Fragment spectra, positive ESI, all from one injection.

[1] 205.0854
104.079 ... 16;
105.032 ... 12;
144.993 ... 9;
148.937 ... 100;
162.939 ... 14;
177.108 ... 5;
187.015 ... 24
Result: Ion formula probably C12H13O3+. A better scan would help confirm this. Some main peaks are unassigned, so the spectrum may be mixed. Retention time: 18.8 min.

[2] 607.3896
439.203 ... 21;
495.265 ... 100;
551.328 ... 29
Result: Ion C38H56O4P+, likely [M+H]+ of C38H55O4P; structure open. Likely class: Organic phosphoric acids and derivatives. Retention time: 18.9 min.
Peak formulas, by exact mass: 439.203: C26H32O4P+; 495.265: C30H40O4P+; 551.328: C34H48O4P+
Ranked candidates for C38H55O4P [M+H]+: CC(C)(C)c1ccc(OP(=O)(Oc2ccc(C(C)(C)C)cc2C(C)(C)C)Oc2ccc(C(C)(C)C)cc2C(C)(C)C)cc1 (in silico): 0.16; (2-tert-butylphenyl) bis(2,4-ditert-butylphenyl) phosphate, CC(C)(C)c1ccc(OP(=O)(Oc2ccccc2C(C)(C)C)Oc2ccc(C(C)(C)C)cc2C(C)(C)C)c(C(C)(C)C)c1: 0.04; other: 0.80

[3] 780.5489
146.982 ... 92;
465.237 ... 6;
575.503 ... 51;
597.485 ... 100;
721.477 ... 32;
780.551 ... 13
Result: Ion C42H80NNaO8P+, likely [M+Na]+ of C42H80NO8P; structure open. Likely class: Glycerophospholipids. Retention time: 18.9 min.
Peak formulas, by exact mass: 146.982: C2H5NaO4P+; 465.237: C23H39NaO6P+; 575.503: C37H67O4+; 721.477: C39H71NaO8P+; 780.551: precursor

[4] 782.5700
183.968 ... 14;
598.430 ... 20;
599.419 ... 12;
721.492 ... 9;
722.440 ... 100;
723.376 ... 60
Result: Ion formula probably C44H81NO8P+. Some main peaks are unassigned, so the spectrum may be mixed. Retention time: 19.0 min.

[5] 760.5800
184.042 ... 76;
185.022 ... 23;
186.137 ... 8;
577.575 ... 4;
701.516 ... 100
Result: Ion formula probably C42H83NO8P+. A better scan would help confirm this. Retention time: 19.1 min.

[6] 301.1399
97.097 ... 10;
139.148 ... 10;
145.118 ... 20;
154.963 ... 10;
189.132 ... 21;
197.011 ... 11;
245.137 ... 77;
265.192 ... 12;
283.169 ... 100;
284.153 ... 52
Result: Ion formula C16H22NaO4+; adduct and structure open. Another ion of the same compound would help confirm this. Retention time: 19.3 min.

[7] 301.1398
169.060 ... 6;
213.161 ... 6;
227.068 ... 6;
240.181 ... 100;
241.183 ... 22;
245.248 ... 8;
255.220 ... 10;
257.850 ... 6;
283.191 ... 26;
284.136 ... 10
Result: Ion formula C16H22NaO4+; adduct and structure open. Another ion of the same compound would help confirm this. Retention time: 19.7 min.

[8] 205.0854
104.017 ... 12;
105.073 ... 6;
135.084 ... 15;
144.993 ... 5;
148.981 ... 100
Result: Ion formula probably C12H13O3+. A better scan would help confirm this. Some main peaks are unassigned, so the spectrum may be mixed. Retention time: 19.9 min.

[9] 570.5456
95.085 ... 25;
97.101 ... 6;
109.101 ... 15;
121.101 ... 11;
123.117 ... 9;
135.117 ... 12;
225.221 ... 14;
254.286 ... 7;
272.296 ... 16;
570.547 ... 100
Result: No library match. No formula scored well. By mass alone: 135.117 C10H15+, 123.117 C9H15+, 121.101 C9H13+, 109.101 C8H13+, 97.101 C7H13+, 95.085 C7H11+. Retention time: 20.0 min.

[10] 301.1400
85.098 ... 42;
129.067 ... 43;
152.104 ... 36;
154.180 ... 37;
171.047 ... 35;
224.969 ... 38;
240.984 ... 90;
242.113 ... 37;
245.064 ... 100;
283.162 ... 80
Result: Ion formula probably C16H22NaO4+. Another ion of the same compound would help confirm this. Retention time: 20.1 min.

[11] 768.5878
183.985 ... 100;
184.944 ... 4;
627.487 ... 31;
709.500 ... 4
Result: Ion formula probably C44H83NO7P+. Some main peaks are unassigned, so the spectrum may be mixed. Retention time: 20.1 min.

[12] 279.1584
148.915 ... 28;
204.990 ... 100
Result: Ion formula probably C16H23O4+. Some main peaks are unassigned, so the spectrum may be mixed. Retention time: 20.2 min.

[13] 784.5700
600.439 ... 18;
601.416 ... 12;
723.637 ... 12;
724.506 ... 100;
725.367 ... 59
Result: Ion formula probably C42H82NNaO8P+. The selected precursor is its M+2 isotope peak. Retention time: 20.5 min.

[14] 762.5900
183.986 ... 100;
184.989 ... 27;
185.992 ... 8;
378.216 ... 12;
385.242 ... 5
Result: Ion formula probably C42H83NO8P+. The selected precursor is its M+2 isotope peak. Retention time: 20.6 min.

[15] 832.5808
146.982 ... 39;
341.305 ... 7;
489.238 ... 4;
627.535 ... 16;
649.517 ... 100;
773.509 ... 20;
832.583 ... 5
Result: Tentatively the lipid PC 38:4 (C46H84NO8P, [M+Na]+). Retention time: 20.7 min.
Peak formulas, by exact mass: 146.982: C2H5NaO4P+; 341.305: C21H41O3+; 489.238: C25H39NaO6P+; 627.535: C41H71O4+; 773.509: C43H75NaO8P+; 832.583: precursor

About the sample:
Acquired on: LTQ Velos ETD
Study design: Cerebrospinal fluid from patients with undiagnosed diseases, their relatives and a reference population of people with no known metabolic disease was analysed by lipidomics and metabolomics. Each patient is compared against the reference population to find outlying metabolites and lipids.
Method: LC-MS/MS lipidomics, positive mode
Run type: pooled QC
Project: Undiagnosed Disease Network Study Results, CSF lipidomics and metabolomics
